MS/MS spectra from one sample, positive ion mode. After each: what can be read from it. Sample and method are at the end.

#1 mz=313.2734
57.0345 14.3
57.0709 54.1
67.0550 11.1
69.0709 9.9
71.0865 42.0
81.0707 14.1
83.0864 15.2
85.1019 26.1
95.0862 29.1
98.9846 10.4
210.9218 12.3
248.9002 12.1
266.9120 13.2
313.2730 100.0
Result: Probably MG 16:0, C19H38O4, as [M+H-H2O]+. (p = 0.88). RT 264 s.
Peak assignments: 313.2730: C19H37O3+ (precursor) | 95.0862: C7H11+ | 85.1019: C6H13+ | 83.0864: C6H11+ | 81.0707: C6H9+ | 71.0865: C5H11+ | 69.0709: C5H9+ | 67.0550: C5H7+ | 57.0709: C4H9+ | 57.0345: C3H5O+

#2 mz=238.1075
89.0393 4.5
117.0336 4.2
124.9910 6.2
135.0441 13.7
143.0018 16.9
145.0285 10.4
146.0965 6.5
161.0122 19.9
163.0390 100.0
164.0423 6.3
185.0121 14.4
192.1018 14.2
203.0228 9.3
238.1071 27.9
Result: Ion C12H16NO4+, likely [M+H]+ of C12H15NO4; structure open. (p = 0.85). RT 40 s.
Peak assignments: 238.1071: C12H16NO4+ (precursor) | 192.1018: C11H14NO2+ (loss of CH2O2) | 163.0390: C9H7O3+ (loss of C3H9NO) | 146.0965: C10H12N+ (loss of C2H4O4) | 145.0285: C9H5O2+ (loss of C3H11NO2) | 135.0441: C8H7O2+ | 117.0336: C8H5O+ | 89.0393: C7H5+

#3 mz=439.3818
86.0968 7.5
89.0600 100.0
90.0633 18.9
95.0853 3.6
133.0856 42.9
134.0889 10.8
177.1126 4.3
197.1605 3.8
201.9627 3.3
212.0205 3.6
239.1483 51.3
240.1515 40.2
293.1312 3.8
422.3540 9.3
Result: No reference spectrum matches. No confident formula. Fragments with one fitting formula: 89.0600 C4H9O2+, 86.0968 C5H12N+. Often a marker: 89.0600 (polyethylene glycol unit); isomers are possible. RT 354 s.

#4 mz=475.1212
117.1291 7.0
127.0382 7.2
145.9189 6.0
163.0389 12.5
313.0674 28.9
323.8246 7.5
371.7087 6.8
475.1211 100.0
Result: Best ion formula, uncertain: C21H24NaO11+. (p = 0.77). RT 51 s.
Peak assignments: 475.1211: C21H24NaO11+ (precursor) | 313.0674: C15H14NaO6+ | 163.0389: C9H7O3+ | 127.0382: C6H7O3+

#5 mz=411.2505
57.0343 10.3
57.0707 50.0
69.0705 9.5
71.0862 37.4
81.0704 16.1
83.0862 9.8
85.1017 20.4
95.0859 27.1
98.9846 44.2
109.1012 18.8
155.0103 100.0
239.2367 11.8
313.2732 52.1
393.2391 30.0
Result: Probably LPA 16:0, C19H39O7P, as [M+H]+. (p = 0.80). RT 311 s.
Peak assignments: 393.2391: C19H38O6P+ (loss of H2O) | 313.2732: C19H37O3+ (loss of H3PO4) | 239.2367: C16H31O+ | 155.0103: C3H8O5P+ | 109.1012: C8H13+ | 98.9846: H4O4P+ | 95.0859: C7H11+ | 85.1017: C6H13+ | 83.0862: C6H11+ | 81.0704: C6H9+ | 71.0862: C5H11+ | 69.0705: C5H9+ | 57.0707: C4H9+ | 57.0343: C3H5O+

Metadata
Source: Solanum tuberosum
Acquired on: Orbitrap
Material: tuber skin (periderm)
Extract: methanol with 1% acetic acid
MassIVE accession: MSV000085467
